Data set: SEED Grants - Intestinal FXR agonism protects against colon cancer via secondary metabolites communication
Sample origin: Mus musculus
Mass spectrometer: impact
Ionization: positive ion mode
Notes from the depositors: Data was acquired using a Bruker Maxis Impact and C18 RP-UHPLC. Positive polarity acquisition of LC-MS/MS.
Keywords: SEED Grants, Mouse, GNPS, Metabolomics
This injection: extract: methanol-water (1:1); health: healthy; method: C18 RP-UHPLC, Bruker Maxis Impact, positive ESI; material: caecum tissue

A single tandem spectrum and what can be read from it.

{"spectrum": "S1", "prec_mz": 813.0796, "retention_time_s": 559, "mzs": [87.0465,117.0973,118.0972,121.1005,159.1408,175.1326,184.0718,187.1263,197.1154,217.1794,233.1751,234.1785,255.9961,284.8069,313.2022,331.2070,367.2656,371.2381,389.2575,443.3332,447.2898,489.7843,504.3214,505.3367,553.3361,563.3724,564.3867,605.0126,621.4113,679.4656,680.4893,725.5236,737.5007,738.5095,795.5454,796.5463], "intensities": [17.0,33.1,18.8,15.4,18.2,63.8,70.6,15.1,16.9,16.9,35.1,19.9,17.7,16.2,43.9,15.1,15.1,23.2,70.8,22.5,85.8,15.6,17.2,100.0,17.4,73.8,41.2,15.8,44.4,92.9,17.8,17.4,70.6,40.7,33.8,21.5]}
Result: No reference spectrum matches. No formula scored well. By mass alone: 121.1005 C9H13+, 118.0972 C4H12N3O+.
